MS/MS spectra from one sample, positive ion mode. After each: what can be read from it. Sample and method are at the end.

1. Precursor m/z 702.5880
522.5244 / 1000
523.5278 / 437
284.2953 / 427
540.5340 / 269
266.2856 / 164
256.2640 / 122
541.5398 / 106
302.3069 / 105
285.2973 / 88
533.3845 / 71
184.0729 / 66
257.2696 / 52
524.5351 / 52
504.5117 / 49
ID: Tentatively the lipid HexCer 34:0;O2 (C40H79NO8, [M+H]+). Retention 636 s.

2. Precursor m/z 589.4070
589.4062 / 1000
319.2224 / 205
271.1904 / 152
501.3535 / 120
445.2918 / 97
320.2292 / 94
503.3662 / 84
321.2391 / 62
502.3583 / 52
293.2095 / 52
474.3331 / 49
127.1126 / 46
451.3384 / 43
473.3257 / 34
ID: Fragments with one fitting formula: 127.1126 C8H15O+. Retention 597 s.

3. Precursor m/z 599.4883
299.2220 / 1000 <C17H31O4+>
327.2523 / 745
493.4258 / 390 <C31H57O4+>
155.1431 / 285 <C10H19O+>
300.2263 / 259
381.3006 / 231 <C23H41O4+>
409.3335 / 227 <C25H45O4+>
509.4211 / 213 <C31H57O5+ loss of C4H10O2>
328.2551 / 178
494.4278 / 172
597.4100 / 156
353.2712 / 153 <C21H37O4+>
465.3949 / 152 <C29H53O4+>
95.0868 / 138 <C7H11+>
ID: Best ion formula, uncertain: C35H67O7+. Retention 640 s.

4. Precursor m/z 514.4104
409.3329 / 1000 <C25H45O4+>
215.1285 / 875 <C11H19O4+>
410.3350 / 171
431.3141 / 138
265.2541 / 85 <C18H33O+>
149.1318 / 78
216.1336 / 78
237.1091 / 69
145.0861 / 59 <C7H13O3+>
247.2391 / 56
97.1042 / 54
411.3469 / 45
ID: Best ion formula, uncertain: C29H56NO6+. Retention 628 s.

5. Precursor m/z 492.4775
236.2376 / 1000 <C16H30N+>
264.2681 / 265
237.2401 / 184
224.2353 / 142
254.2522 / 118
265.2716 / 73
252.2693 / 61 <C17H34N+>
492.4829 / 41 <C32H62NO2+ (precursor)>
ID: Tentatively the lipid Cer 32:1;O2 (C32H63NO3, [M+H-H2O]+). This ion alone may not settle the call. Retention 645 s.

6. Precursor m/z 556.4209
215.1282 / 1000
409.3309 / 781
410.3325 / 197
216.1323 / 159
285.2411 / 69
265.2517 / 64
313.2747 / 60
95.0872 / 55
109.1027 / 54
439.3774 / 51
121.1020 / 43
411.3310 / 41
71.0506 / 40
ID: Best ion formula, uncertain: C31H58NO7+. Retention 628 s.

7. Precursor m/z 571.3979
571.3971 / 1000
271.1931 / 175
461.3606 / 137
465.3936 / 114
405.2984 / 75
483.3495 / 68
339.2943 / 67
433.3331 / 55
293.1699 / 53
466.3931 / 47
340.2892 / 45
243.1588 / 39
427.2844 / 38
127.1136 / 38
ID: Ion formula C33H56NaO6+; adduct and structure open. A better scan would help confirm this. Retention 633 s.

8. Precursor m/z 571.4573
299.2225 / 1000 <C17H31O4+>
465.3934 / 409
271.1903 / 299
155.1449 / 233
381.3002 / 230 <C23H41O4+>
300.2260 / 171
327.2534 / 156 <C19H35O4+>
466.3970 / 126
437.3662 / 108
95.0866 / 100 <C7H11+>
382.3034 / 100
409.3303 / 96
127.1119 / 89 <C8H15O+>
137.1372 / 80
ID: Best ion formula, uncertain: C33H63O7+. Retention 612 s.

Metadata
Source given for the study: food metagenome
Instrument: maXis
Run details: material: yogurt; method: C18 reversed-phase UHPLC, maXis Impact, positive mode; extract: ethanol
Data set: Sytem wide MS class 2018 FoodOmics - Full
Tags: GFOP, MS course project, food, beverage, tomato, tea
